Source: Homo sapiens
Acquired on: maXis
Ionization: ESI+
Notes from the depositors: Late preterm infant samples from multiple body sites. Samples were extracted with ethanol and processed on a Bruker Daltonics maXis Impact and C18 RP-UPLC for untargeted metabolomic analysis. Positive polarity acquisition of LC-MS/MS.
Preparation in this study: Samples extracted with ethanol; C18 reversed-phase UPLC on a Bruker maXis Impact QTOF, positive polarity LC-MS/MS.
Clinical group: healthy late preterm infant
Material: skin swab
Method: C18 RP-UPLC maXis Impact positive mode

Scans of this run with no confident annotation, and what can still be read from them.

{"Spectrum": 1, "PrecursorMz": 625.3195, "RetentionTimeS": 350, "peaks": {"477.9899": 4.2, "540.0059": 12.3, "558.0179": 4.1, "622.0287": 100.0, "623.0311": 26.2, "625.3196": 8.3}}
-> Ion formula probably C30H50NaO12+. A better scan would help confirm this. Much of the strong signal is not assigned to this ion.

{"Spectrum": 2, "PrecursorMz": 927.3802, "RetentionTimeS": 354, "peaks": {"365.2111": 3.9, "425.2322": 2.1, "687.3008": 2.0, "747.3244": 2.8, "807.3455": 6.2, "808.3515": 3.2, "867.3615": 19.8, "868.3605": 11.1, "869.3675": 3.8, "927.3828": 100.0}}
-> Losses from the precursor: C2H4O2 to 867.3615, C6H12O6 to 747.3244. Formula: undetermined. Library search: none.

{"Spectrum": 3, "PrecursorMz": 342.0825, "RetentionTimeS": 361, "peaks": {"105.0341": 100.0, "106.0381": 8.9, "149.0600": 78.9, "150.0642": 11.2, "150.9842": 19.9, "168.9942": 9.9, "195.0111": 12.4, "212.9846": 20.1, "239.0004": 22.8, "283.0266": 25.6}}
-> Probably not a sample metabolite as such: calcium adduct ion, CaC17H19N2OCl+.

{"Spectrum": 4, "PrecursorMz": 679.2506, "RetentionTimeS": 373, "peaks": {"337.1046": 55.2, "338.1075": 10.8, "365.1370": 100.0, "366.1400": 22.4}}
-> Ion C38H40NaO10+, likely [2M+Na]+ of C19H20O5; structure open. This ion alone may not settle the call.

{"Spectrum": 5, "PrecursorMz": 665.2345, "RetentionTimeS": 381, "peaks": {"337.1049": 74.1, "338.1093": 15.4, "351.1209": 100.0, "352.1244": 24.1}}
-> Ranked ion formulas (unconfirmed): C28H41O18+ (97% of fragment height). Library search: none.

{"Spectrum": 6, "PrecursorMz": 331.1883, "RetentionTimeS": 384, "peaks": {"105.0347": [24.3, "C7H5O+"], "119.0480": 6.3, "149.0604": [100.0, "C9H9O2+"], "150.0622": 12.3, "163.0758": [15.7, "C10H11O2+"]}}
-> Tentatively 2-(2-heptoxyethoxy)ethyl benzoate, CCCCCCCOCCOCCOC(=O)c1ccccc1 (C18H28O4, [M+Na]+).
Ranked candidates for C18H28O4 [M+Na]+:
  2-(2-heptoxyethoxy)ethyl benzoate, CCCCCCCOCCOCCOC(=O)c1ccccc1 0.58
  not listed 0.42

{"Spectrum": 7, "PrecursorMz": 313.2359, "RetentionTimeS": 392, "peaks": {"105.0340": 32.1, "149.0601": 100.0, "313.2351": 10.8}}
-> Ranked ion formulas (unconfirmed): C18H33O4+ (77% of fragment height). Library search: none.

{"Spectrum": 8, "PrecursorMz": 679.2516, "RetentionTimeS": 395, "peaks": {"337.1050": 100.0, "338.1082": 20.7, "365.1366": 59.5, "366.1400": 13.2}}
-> Ion formula probably C38H40NaO10+. This ion alone may not settle the call.

{"Spectrum": 9, "PrecursorMz": 360.1804, "RetentionTimeS": 402, "peaks": {"105.0340": [85.6, "C7H5O+"], "106.0382": 6.5, "163.0757": [100.0, "C10H11O2+"], "164.0799": 8.4, "197.0121": 7.9, "215.0231": 12.4}}
-> Tentatively Di(propylene glycol) dibenzoate, CC(COCC(C)OC(=O)c1ccccc1)OC(=O)c1ccccc1 (C20H22O5, [M+NH4]+). Likely class: Benzene and substituted derivatives.
Ranked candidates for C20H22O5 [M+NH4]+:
  Di(propylene glycol) dibenzoate, CC(COCC(C)OC(=O)c1ccccc1)OC(=O)c1ccccc1 0.62
  2-(2-benzoyloxypropoxy)propyl benzoate, CC(COC(=O)c1ccccc1)OCC(C)OC(=O)c1ccccc1 0.14
  2-(1-benzoyloxypropan-2-yloxy)propyl benzoate, CC(COC(=O)c1ccccc1)OC(C)COC(=O)c1ccccc1 0.06
  3-(3-benzoyloxypropoxy)propyl benzoate, O=C(OCCCOCCCOC(=O)c1ccccc1)c1ccccc1 0.04
  not listed 0.14

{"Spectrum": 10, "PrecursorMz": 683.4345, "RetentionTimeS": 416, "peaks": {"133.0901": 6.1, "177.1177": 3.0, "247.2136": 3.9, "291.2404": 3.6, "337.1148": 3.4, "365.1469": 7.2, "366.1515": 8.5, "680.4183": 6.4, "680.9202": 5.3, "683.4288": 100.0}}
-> Ion formula probably C35H64NaO11+. A better scan would help confirm this.

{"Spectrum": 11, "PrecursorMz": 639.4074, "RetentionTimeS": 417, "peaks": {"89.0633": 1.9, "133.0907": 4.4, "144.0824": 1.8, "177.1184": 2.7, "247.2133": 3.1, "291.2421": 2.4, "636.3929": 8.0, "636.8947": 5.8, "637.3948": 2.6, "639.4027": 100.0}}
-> Ion formula probably C33H60NaO10+. A better scan would help confirm this.

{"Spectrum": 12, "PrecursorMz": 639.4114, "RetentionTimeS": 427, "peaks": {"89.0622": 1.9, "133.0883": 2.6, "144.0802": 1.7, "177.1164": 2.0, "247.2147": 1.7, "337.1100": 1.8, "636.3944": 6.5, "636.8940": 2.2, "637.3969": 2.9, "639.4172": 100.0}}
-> Ion formula C33H60NaO10+; adduct and structure open. A better scan would help confirm this.

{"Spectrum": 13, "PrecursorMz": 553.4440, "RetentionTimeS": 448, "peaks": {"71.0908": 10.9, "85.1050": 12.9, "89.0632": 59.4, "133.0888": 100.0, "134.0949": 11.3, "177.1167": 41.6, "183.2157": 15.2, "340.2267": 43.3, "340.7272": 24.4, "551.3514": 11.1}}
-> Ion formula probably C28H61N2O8+. This ion alone may not settle the call. Much of the strong signal is not assigned to this ion.

{"Spectrum": 14, "PrecursorMz": 551.3279, "RetentionTimeS": 505, "peaks": {"449.2607": 7.1, "450.2677": [3.4, "C28H36NO4+"], "451.2789": 6.2, "477.2488": [8.5, "C30H34FO4+"], "478.2530": 3.7, "495.2644": [7.6, "C29H36FN2O4+"], "548.3600": 3.6, "549.3091": 5.1, "551.3278": [100.0, "C33H44FN2O4+ precursor"]}}
-> Ion C33H44FN2O4+, likely [M+H]+ of C33H43FN2O4; structure open. A better scan would help confirm this.
Ranked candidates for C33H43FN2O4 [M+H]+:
  Cc1nc2c(cc(C3CCC(C)(C)CC3)n2C)c(-c2cc(F)c3c(c2C)CCCO3)c1C(OC(C)(C)C)C(=O)O 0.27
  not listed 0.73

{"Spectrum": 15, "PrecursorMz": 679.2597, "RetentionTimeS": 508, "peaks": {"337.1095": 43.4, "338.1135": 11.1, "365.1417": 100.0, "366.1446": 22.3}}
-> Ranked ion formulas (unconfirmed): C33H43O15+ (96% of fragment height). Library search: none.

{"Spectrum": 16, "PrecursorMz": 437.3468, "RetentionTimeS": 532, "peaks": {"173.1339": [2.7, "C13H17+"], "233.1918": [2.0, "C16H25O+"], "419.3491": 2.8, "437.3477": 100.0}}
-> Ion formula probably C30H45O2+. A better scan would help confirm this.

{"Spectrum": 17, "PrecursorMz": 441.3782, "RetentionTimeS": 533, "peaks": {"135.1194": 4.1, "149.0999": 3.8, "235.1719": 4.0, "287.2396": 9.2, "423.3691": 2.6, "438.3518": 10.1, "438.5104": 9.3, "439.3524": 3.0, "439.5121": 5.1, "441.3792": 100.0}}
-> Ion formula probably C30H49O2+. A better scan would help confirm this.

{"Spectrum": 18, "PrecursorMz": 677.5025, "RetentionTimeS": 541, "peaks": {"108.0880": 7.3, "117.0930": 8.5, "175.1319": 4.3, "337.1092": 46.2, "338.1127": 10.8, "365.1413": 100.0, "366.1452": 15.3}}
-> Ion formula probably C37H70N2NaO7+. A better scan would help confirm this.

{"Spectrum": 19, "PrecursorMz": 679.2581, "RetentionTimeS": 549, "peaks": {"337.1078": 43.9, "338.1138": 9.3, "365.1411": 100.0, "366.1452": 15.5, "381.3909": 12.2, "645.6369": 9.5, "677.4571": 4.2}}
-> Ranked ion formulas (unconfirmed): C33H43O15+ (63% of fragment height). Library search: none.

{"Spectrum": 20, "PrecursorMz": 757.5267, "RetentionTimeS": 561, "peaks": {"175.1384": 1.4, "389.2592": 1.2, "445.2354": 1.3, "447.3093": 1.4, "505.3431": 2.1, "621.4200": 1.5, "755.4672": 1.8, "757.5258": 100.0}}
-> Ion formula probably C42H75N2NaO6P+. This ion alone may not settle the call.

{"Spectrum": 21, "PrecursorMz": 786.5472, "RetentionTimeS": 572, "peaks": {"337.1111": 2.5, "447.2973": [2.1, "C25H45NaO3P+"], "505.3411": 1.9, "563.3834": 1.7, "621.4168": 2.0, "786.5466": [100.0, "C44H78NNaO7P+ precursor"]}}
-> Tentatively the lipid PC O-36:6 (C44H78NO7P, [M+Na]+). This ion alone may not settle the call.

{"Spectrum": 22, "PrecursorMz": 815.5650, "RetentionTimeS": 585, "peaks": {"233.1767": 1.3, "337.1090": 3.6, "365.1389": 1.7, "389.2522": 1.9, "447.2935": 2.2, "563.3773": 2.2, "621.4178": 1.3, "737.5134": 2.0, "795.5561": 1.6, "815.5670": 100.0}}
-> Ion formula probably C46H81NaO8P+. This ion alone may not settle the call.

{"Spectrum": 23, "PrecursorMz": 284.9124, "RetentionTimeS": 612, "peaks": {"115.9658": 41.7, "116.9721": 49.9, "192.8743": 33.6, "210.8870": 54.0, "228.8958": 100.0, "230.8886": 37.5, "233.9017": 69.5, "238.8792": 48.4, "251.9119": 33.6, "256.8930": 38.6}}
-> Likely inorganic or metal-containing ion.

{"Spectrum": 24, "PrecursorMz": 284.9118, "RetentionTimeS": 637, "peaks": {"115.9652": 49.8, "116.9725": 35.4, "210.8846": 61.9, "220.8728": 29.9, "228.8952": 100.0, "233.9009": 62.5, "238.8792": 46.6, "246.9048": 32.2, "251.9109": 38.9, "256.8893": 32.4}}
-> Likely inorganic or metal-containing ion.

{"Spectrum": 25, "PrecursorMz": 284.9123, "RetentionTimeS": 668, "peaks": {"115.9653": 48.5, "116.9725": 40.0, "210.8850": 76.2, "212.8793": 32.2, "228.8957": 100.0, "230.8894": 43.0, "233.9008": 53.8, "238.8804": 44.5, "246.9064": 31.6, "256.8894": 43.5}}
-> Likely inorganic or metal-containing ion.

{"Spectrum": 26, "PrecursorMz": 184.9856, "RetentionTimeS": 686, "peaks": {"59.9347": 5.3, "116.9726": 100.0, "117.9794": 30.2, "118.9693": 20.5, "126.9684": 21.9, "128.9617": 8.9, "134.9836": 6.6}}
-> Likely inorganic or metal-containing ion.

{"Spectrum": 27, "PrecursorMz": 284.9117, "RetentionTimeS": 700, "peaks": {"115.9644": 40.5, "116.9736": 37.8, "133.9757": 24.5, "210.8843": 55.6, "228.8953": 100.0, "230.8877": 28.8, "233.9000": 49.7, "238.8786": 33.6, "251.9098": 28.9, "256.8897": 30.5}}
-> Likely inorganic or metal-containing ion.

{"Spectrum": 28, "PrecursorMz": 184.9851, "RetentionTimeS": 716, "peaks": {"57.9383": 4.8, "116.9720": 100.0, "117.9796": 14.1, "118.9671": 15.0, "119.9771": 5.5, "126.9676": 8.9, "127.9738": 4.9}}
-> Likely inorganic or metal-containing ion.

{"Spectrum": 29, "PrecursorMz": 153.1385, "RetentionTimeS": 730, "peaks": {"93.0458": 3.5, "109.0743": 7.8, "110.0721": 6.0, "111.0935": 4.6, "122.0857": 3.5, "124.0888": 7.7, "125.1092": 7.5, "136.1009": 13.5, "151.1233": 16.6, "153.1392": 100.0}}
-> Ion formula C9H17N2+; adduct and structure open.

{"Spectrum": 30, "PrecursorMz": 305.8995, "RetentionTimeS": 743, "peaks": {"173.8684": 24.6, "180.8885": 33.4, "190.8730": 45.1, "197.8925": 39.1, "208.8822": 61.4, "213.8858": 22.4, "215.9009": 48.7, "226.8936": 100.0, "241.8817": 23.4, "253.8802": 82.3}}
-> Likely inorganic or metal-containing ion.

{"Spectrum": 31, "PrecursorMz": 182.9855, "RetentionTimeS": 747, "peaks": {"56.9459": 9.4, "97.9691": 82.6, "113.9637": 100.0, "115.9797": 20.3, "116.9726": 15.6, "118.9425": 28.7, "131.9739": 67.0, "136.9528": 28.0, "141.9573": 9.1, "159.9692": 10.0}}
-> Likely inorganic or metal-containing ion.

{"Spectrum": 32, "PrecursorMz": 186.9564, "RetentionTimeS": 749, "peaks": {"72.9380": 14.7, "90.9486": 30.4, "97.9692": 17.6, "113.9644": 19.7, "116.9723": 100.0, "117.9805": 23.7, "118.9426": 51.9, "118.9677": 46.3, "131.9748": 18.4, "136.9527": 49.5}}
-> Likely inorganic or metal-containing ion.

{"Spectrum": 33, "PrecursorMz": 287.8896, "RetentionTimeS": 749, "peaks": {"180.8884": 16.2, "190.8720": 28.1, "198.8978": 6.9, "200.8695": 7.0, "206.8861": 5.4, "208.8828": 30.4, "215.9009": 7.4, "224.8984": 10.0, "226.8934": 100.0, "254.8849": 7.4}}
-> Likely inorganic or metal-containing ion.
